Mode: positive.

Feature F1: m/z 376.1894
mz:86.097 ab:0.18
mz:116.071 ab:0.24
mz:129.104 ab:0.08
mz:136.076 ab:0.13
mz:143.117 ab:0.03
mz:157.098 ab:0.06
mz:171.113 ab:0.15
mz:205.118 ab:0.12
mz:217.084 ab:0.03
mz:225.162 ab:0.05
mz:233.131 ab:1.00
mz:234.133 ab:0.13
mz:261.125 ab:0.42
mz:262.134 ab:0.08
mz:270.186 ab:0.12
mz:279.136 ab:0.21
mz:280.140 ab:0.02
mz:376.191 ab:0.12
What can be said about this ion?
Likely Pro-Tyr-Pro, O=C(NC(Cc1ccc(O)cc1)C(=O)N1CCCC1C(=O)O)C1CCCN1 or a close isomer (C19H25N3O5, [M+H]+). Observed at 57 s.
Peak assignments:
m/z 270.186 C18H24NO+ (CH2N2O4 lost)
m/z 262.134 C17H16N3+ (C2H10O5 lost)
m/z 233.131 C18H17+ (CH9N3O5 lost)
m/z 225.162 C17H21+ (C2H5N3O5 lost)
m/z 205.118 C8H17N2O4+ (C11H9NO lost)
m/z 171.113 C8H15N2O2+
m/z 157.098 C7H13N2O2+
m/z 136.076 C8H10NO+
m/z 116.071 C5H10NO2+
m/z 86.097 C5H12N+
Structure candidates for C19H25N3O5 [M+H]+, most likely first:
0.71 Pro-Tyr-Pro, O=C(NC(Cc1ccc(O)cc1)C(=O)N1CCCC1C(=O)O)C1CCCN1
0.29 other

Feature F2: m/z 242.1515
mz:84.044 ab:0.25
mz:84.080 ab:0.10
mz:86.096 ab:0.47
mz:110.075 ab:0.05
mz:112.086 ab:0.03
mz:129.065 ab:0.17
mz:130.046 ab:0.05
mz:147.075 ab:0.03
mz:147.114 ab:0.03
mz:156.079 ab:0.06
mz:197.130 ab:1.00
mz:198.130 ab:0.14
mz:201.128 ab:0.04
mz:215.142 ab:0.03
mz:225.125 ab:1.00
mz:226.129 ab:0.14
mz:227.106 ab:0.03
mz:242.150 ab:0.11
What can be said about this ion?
The ion is C11H20N3O3+. Likely class: Carboxylic acids and derivatives. Observed at 58 s.
Peak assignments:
m/z 242.150 C11H20N3O3+ (precursor)
m/z 197.130 C10H17N2O2+ (CH3NO lost)
m/z 129.065 C5H9N2O2+ (C6H11NO lost)
m/z 86.096 C5H12N+ (C6H8N2O3 lost)
m/z 84.080 C5H10N+ (C6H10N2O3 lost)
m/z 84.044 C4H6NO+ (C7H14N2O2 lost)

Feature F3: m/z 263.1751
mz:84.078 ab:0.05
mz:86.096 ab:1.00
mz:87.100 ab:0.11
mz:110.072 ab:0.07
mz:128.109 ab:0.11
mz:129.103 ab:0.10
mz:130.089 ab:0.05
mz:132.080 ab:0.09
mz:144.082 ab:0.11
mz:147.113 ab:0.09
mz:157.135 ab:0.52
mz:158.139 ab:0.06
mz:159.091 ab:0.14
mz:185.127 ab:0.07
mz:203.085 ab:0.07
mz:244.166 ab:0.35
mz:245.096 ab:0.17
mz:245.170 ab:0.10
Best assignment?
Tentative composition C15H23N2O2+. A better scan would help confirm this. Observed at 54 s.
Peak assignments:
m/z 185.127 C9H17N2O2+ (C6H6 lost)
m/z 159.091 C10H11N2+ (C5H12O2 lost)
m/z 157.135 C8H17N2O+ (C7H6O lost)
m/z 147.113 C6H15N2O2+ (C9H8 lost)
m/z 144.082 C10H10N+ (C5H13NO2 lost)
m/z 132.080 C9H10N+ (C6H13NO2 lost)
m/z 129.103 C6H13N2O+ (C9H10O lost)
m/z 86.096 C5H12N+ (C10H11NO2 lost)

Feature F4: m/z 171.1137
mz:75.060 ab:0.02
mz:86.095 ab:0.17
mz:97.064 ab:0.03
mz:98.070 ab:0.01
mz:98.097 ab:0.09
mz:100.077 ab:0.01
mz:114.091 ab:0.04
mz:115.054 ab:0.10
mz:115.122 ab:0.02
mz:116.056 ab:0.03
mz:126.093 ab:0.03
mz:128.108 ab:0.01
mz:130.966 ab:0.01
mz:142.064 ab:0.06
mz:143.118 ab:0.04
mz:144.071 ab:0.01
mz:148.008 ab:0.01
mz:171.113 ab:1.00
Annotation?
Likely formula C8H14N2O2 ([M+H]+, ion C8H15N2O2+). Likely class: Carboxylic acids and derivatives. A better scan would help confirm this. Observed at 53 s.
Peak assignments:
m/z 171.113 C8H15N2O2+ (precursor)
m/z 143.118 C7H15N2O+ (CO lost)
m/z 128.108 C7H14NO+ (HNCO lost)
m/z 115.122 C6H15N2+ (C2O2 lost)
m/z 114.091 C6H12NO+ (C2H3NO lost)
m/z 98.097 C6H12N+ (C2H3NO2 lost)
m/z 97.064 C6H9O+ (C2H6N2O lost)
m/z 86.095 C5H12N+ (C3H3NO2 lost)
Structure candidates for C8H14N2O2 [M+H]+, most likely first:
0.17 3,3-diethylpiperazine-2,5-dione, CCC1(CC)NC(=O)CNC1=O
0.09 3-(2-methylpropyl)piperazine-2,5-dione, CC(C)CC1NC(=O)CNC1=O
0.05 CCC(C)C1NC(=O)CNC1=O
0.03 3,3-diethylpiperazine-2,6-dione, CCC1(CC)NCC(=O)NC1=O
0.66 other

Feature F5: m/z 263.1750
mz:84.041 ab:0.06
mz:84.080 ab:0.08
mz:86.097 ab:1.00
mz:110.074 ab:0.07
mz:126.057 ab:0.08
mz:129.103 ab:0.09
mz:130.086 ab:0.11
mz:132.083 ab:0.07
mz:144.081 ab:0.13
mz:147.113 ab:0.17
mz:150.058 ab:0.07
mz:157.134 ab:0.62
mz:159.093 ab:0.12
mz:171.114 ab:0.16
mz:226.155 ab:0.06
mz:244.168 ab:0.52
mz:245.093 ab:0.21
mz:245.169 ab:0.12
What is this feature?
Tentative composition C15H23N2O2+. A better scan would help confirm this. Observed at 55 s.
Peak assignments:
m/z 171.114 C8H15N2O2+ (C7H8 lost)
m/z 157.134 C8H17N2O+ (C7H6O lost)
m/z 147.113 C6H15N2O2+ (C9H8 lost)
m/z 144.081 C10H10N+ (C5H13NO2 lost)
m/z 130.086 C6H12NO2+ (C9H11N lost)
m/z 129.103 C6H13N2O+ (C9H10O lost)
m/z 86.097 C5H12N+ (C10H11NO2 lost)
m/z 84.080 C5H10N+ (C10H13NO2 lost)

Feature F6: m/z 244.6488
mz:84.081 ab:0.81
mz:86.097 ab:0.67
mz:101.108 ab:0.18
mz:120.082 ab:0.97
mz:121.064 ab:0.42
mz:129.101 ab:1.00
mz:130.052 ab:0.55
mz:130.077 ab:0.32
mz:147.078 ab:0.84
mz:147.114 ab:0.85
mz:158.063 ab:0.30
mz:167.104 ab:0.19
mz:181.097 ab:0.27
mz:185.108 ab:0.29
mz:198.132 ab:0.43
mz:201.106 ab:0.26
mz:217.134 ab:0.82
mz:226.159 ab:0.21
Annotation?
No confident match or formula. Observed at 55 s.

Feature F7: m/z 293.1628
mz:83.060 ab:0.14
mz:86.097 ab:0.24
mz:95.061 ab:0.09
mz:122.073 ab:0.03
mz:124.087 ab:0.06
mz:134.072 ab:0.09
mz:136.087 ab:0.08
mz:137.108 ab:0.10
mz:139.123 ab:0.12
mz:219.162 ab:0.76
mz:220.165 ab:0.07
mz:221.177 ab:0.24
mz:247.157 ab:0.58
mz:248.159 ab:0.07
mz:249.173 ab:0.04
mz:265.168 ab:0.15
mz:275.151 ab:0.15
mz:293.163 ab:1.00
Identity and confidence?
The ion is C14H21N4O3+. Likely class: Carboxylic acids and derivatives. Observed at 50 s.
Peak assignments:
m/z 293.163 C14H21N4O3+ (precursor)
m/z 275.151 C14H19N4O2+ (H2O lost)
m/z 249.173 C13H21N4O+ (CO2 lost)
m/z 247.157 C13H19N4O+ (CH2O2 lost)
m/z 221.177 C12H21N4+ (C2O3 lost)
m/z 139.123 C8H15N2+ (C6H6N2O3 lost)
m/z 137.108 C8H13N2+ (C6H8N2O3 lost)
m/z 136.087 C7H10N3+ (C7H11NO3 lost)
m/z 134.072 C7H8N3+ (C7H13NO3 lost)
m/z 124.087 C6H10N3+ (C8H11NO3 lost)
m/z 95.061 C5H7N2+ (C9H14N2O3 lost)
m/z 86.097 C5H12N+
m/z 83.060 C4H7N2+
Structure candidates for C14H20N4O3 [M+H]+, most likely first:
0.10 CC(C)CC1NC=CN(C(Cc2cnc[nH]2)C(=O)O)C1=O (in silico)
0.90 other

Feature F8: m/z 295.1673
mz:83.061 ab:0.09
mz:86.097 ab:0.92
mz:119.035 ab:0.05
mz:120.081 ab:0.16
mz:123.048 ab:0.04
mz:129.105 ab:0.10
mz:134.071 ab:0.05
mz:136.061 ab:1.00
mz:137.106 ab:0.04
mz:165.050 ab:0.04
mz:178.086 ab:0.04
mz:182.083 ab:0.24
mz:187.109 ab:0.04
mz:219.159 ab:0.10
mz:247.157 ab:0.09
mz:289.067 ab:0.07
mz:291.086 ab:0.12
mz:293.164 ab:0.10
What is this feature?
Likely H-Leu-Tyr-OH, CC(C)CC(N)C(=O)NC(Cc1ccc(O)cc1)C(=O)O or a close isomer (C15H22N2O4, [M+H]+). Likely class: Carboxylic acids and derivatives. Observed at 60 s.
Peak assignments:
m/z 187.109 C8H15N2O3+ (C7H8O lost)
m/z 137.106 C8H13N2+ (C7H10O4 lost)
m/z 136.061 C4H10NO4+ (C11H13N lost)
m/z 120.081 C8H10N+ (C7H13NO4 lost)
m/z 86.097 C5H12N+
m/z 83.061 C4H7N2+
Structure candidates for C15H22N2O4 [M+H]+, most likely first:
0.25 H-Leu-Tyr-OH, CC(C)CC(N)C(=O)NC(Cc1ccc(O)cc1)C(=O)O
0.13 Ile-Tyr, CCC(C)C(N)C(=O)NC(Cc1ccc(O)cc1)C(=O)O
0.62 other

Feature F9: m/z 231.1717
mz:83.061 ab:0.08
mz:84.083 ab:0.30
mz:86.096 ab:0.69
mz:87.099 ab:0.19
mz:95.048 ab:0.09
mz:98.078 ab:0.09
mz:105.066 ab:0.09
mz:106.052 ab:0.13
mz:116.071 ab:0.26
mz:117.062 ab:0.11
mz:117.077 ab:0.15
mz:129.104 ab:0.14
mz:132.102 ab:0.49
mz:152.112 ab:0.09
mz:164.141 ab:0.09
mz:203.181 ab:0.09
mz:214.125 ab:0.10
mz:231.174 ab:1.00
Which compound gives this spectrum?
Small ions: 116.071 C5H10NO2+, 86.096 C5H12N+, 83.061 C4H7N2+. Possible markers: 86.096 (leucine or isoleucine immonium). Observed at 61 s.

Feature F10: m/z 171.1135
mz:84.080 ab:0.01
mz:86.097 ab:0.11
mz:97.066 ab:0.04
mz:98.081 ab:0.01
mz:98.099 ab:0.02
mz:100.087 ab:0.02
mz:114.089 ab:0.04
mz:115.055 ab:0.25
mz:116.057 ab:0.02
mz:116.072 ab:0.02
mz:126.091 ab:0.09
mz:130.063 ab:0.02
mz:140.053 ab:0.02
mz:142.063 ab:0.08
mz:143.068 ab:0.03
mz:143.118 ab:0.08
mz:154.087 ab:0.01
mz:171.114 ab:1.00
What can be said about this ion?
The ion is C8H15N2O2+. A better scan would help confirm this. Observed at 52 s.

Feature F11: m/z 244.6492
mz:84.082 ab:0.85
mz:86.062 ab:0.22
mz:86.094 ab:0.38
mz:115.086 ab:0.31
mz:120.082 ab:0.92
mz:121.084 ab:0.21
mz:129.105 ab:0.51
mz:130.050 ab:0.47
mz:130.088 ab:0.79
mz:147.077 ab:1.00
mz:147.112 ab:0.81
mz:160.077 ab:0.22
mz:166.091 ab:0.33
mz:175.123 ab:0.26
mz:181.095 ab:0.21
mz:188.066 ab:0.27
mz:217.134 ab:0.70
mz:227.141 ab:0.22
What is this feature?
No annotation. Observed at 53 s.

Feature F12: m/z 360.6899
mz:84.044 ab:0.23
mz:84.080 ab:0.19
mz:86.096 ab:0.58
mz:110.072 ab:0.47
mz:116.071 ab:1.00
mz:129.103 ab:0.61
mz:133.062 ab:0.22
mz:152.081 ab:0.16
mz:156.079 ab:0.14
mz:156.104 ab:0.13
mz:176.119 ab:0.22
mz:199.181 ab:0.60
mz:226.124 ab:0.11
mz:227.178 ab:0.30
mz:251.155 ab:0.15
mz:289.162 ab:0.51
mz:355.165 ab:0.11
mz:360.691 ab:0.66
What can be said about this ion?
Small ions: 116.071 C5H10NO2+, 86.096 C5H12N+, 84.080 C5H10N+, 84.044 C4H6NO+. Possible markers: 86.096 (leucine or isoleucine immonium), 84.080 (lysine or pipecolate immonium), 84.044 (glutamate or glutamine fragment). Observed at 57 s.

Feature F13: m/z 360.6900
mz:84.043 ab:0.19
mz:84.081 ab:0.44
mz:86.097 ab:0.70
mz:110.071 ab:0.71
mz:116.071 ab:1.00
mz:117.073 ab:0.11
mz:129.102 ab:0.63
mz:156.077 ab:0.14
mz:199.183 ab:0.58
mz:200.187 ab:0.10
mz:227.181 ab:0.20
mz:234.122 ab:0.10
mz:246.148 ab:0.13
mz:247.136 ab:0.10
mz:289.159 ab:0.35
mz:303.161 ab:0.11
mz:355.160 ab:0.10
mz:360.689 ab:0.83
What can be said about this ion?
Small ions: 116.071 C5H10NO2+, 86.097 C5H12N+, 84.081 C5H10N+. Possible markers: 86.097 (leucine or isoleucine immonium), 84.081 (lysine or pipecolate immonium). Observed at 59 s.

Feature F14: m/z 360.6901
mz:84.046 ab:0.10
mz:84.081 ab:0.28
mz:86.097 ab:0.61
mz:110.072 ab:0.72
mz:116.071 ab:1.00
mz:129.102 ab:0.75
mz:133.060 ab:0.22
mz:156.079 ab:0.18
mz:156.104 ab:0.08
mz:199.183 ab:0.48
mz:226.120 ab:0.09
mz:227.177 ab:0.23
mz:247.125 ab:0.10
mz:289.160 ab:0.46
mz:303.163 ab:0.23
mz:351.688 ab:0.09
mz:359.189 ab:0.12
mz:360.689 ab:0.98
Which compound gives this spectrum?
Small ions: 116.071 C5H10NO2+, 86.097 C5H12N+, 84.081 C5H10N+, 84.046 C4H6NO+. Possible markers: 86.097 (leucine or isoleucine immonium), 84.081 (lysine or pipecolate immonium). Observed at 56 s.

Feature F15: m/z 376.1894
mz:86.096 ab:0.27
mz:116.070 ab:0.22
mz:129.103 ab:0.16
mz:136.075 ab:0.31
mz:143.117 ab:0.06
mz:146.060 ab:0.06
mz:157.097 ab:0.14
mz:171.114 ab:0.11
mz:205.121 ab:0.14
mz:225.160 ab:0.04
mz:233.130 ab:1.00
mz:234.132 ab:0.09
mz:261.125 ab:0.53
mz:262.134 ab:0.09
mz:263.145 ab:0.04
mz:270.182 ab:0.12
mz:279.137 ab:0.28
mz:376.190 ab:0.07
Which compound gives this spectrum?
Tentatively Pro-Tyr-Pro, O=C(NC(Cc1ccc(O)cc1)C(=O)N1CCCC1C(=O)O)C1CCCN1 or a related isomer (C19H25N3O5, [M+H]+). Observed at 56 s.
Peak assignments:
m/z 376.190 C19H26N3O5+ (precursor)
m/z 262.134 C17H16N3+ (C2H10O5 lost)
m/z 225.160 C12H21N2O2+ (C7H5NO3 lost)
m/z 205.121 C13H17O2+ (C6H9N3O3 lost)
m/z 171.114 C8H15N2O2+
m/z 157.097 C7H13N2O2+
m/z 146.060 C9H8NO+
m/z 143.117 C7H15N2O+
m/z 136.075 C8H10NO+
m/z 129.103 C6H13N2O+
m/z 116.070 C5H10NO2+
m/z 86.096 C5H12N+
Structure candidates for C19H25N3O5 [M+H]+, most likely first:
0.69 Pro-Tyr-Pro, O=C(NC(Cc1ccc(O)cc1)C(=O)N1CCCC1C(=O)O)C1CCCN1
0.31 other

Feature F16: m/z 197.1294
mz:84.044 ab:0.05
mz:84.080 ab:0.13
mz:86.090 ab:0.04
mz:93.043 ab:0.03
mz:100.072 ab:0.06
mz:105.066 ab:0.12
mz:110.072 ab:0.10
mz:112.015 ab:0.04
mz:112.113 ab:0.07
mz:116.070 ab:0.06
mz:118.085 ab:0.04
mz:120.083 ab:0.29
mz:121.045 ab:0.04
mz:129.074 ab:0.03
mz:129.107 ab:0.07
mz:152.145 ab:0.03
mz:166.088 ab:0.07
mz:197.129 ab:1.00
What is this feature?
The ion is C10H17N2O2+. A better scan would help confirm this. Observed at 60 s.

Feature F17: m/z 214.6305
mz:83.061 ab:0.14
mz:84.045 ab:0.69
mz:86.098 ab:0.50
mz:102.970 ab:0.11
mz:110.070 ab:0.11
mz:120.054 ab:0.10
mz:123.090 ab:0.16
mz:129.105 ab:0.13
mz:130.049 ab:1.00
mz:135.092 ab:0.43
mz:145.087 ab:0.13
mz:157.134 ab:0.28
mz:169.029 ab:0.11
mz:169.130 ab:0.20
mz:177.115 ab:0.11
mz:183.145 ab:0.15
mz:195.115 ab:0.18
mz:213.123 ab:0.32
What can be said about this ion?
No annotation. Observed at 57 s.

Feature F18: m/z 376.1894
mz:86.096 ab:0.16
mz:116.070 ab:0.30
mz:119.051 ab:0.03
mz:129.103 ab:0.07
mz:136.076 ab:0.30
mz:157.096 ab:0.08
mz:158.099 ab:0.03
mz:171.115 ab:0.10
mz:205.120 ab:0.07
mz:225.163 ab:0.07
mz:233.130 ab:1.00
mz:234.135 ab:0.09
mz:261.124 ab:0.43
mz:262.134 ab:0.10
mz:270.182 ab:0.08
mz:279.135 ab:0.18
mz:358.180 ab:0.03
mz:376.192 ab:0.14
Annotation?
Likely Pro-Tyr-Pro, O=C(NC(Cc1ccc(O)cc1)C(=O)N1CCCC1C(=O)O)C1CCCN1 or a close isomer (C19H25N3O5, [M+H]+). Observed at 55 s.
Peak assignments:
m/z 262.134 C17H16N3+ (C2H10O5 lost)
m/z 261.124 C14H17N2O3+ (C5H9NO2 lost)
m/z 225.163 C17H21+ (C2H5N3O5 lost)
m/z 171.115 C13H15+
m/z 157.096 C7H13N2O2+
m/z 136.076 C8H10NO+
m/z 129.103 C6H13N2O+
m/z 116.070 C5H10NO2+
m/z 86.096 C5H12N+
Structure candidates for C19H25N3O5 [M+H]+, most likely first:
0.71 Pro-Tyr-Pro, O=C(NC(Cc1ccc(O)cc1)C(=O)N1CCCC1C(=O)O)C1CCCN1
0.29 other

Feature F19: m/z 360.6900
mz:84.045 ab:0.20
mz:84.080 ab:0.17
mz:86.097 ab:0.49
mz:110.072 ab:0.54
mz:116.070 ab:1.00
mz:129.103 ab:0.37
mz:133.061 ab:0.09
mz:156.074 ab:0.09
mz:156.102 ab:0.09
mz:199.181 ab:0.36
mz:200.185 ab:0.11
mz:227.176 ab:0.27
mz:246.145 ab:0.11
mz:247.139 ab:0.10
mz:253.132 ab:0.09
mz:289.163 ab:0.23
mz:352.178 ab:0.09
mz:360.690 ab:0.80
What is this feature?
Small ions: 116.070 C5H10NO2+, 86.097 C5H12N+, 84.080 C5H10N+, 84.045 C4H6NO+. Possible markers: 86.097 (leucine or isoleucine immonium), 84.080 (lysine or pipecolate immonium), 84.045 (glutamate or glutamine fragment). Observed at 58 s.

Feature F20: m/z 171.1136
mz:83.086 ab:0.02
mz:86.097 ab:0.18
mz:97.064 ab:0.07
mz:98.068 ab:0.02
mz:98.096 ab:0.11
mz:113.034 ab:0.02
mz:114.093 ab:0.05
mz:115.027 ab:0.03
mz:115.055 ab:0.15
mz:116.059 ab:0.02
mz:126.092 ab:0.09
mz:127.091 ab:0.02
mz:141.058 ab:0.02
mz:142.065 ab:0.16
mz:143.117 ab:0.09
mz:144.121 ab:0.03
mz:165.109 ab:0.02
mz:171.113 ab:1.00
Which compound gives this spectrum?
Tentative composition C8H15N2O2+. Possibly formed in the source. Observed at 52 s.
Peak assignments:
m/z 171.113 C8H15N2O2+ (precursor)
m/z 143.117 C7H15N2O+ (CO lost)
m/z 126.092 C7H12NO+ (CH3NO lost)
m/z 114.093 C6H12NO+ (C2H3NO lost)
m/z 113.034 C4H5N2O2+ (C4H10 lost)
m/z 98.096 C6H12N+ (C2H3NO2 lost)
m/z 97.064 C6H9O+ (C2H6N2O lost)
m/z 86.097 C5H12N+ (C3H3NO2 lost)
m/z 83.086 C6H11+ (C2H4N2O2 lost)

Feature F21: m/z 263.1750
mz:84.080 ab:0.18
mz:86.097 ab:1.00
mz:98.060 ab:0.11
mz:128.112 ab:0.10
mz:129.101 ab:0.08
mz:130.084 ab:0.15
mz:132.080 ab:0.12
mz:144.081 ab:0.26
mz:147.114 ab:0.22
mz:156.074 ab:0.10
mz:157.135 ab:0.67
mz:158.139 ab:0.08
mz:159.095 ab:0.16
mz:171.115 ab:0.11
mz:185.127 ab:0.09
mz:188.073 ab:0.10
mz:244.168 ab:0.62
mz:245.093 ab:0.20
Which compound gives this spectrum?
Tentative composition C15H23N2O2+. A better scan would help confirm this. Observed at 54 s.
Peak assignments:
m/z 185.127 C9H17N2O2+ (C6H6 lost)
m/z 171.115 C13H15+ (C2H8N2O2 lost)
m/z 147.114 C6H15N2O2+ (C9H8 lost)
m/z 144.081 C10H10N+ (C5H13NO2 lost)
m/z 132.080 C9H10N+ (C6H13NO2 lost)
m/z 129.101 C6H13N2O+ (C9H10O lost)
m/z 98.060 C5H8NO+ (C10H15NO lost)
m/z 86.097 C5H12N+ (C10H11NO2 lost)
m/z 84.080 C5H10N+ (C10H13NO2 lost)

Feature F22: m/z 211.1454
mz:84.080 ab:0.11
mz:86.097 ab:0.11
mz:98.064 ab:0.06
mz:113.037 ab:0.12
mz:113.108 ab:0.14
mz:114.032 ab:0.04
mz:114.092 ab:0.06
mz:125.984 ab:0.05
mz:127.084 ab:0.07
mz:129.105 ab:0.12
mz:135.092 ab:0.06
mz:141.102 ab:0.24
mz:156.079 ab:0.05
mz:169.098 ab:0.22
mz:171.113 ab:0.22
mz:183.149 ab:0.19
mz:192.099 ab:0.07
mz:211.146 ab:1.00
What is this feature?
Losses from the precursor: CO to 183.149, C3H6 to 169.098. Ranked ion formulas (unconfirmed): C11H19N2O2+ 0.71. If C11H19N2O2+: main product ions: 183.149 C10H19N2O+, 171.113 C8H15N2O2+, 169.098 C8H13N2O2+, 141.102 C7H13N2O+, 135.092 C8H11N2+, 114.092 C6H12NO+, 113.108 C6H13N2+, 113.037 C9H5+, 86.097 C5H12N+, 84.080 C5H10N+. Observed at 58 s.

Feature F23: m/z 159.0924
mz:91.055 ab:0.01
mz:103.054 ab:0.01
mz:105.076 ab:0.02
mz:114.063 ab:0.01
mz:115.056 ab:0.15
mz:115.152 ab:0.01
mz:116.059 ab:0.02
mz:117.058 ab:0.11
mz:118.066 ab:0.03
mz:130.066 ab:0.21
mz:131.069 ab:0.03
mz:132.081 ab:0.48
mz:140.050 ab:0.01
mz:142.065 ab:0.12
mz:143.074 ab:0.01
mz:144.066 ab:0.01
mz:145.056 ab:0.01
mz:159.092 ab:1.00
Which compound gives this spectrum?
Likely formula C10H10N2 ([M+H]+, ion C10H11N2+). Observed at 52 s.
Peak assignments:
m/z 159.092 C10H11N2+ (precursor)
m/z 142.065 C10H8N+ (NH3 lost)
m/z 132.081 C9H10N+ (HCN lost)
m/z 130.066 C9H8N+ (CH3N lost)
m/z 118.066 C8H8N+ (C2H3N lost)
m/z 115.056 C9H7+ (CH4N2 lost)
Structure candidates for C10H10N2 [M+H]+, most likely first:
0.15 1,2,3,4-tetrahydropyrrolo[2,3-b]indole, c1ccc2c3c([nH]c2c1)NCC3
0.85 other

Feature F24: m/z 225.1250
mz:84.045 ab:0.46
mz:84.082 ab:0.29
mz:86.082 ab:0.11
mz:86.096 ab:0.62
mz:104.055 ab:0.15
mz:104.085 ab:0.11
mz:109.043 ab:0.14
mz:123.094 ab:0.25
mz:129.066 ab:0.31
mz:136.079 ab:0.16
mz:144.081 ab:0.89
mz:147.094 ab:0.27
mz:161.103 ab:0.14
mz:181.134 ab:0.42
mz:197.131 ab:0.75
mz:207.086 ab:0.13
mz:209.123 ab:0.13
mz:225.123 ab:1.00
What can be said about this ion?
The ion is C11H17N2O3+. A better scan would help confirm this. Observed at 61 s.

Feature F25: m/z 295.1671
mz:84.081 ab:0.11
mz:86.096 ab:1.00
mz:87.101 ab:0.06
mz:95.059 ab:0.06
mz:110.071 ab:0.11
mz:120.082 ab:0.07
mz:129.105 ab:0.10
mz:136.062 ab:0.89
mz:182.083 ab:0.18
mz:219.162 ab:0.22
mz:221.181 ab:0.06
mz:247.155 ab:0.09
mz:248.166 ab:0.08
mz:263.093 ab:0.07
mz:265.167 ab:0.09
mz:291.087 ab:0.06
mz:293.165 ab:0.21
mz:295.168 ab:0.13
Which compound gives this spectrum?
Likely H-Leu-Tyr-OH, CC(C)CC(N)C(=O)NC(Cc1ccc(O)cc1)C(=O)O or a close isomer (C15H22N2O4, [M+H]+). Likely class: Carboxylic acids and derivatives. Observed at 59 s.
Peak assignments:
m/z 120.082 C8H10N+ (C7H13NO4 lost)
m/z 95.059 C5H7N2+
m/z 86.096 C5H12N+
m/z 84.081 C5H10N+
Structure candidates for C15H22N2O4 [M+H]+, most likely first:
0.25 H-Leu-Tyr-OH, CC(C)CC(N)C(=O)NC(Cc1ccc(O)cc1)C(=O)O
0.13 Ile-Tyr, CCC(C)C(N)C(=O)NC(Cc1ccc(O)cc1)C(=O)O
0.62 other

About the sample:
MS platform: maXis 4G
Run type: blank
Data set: AMG Bloom Attack
Accession: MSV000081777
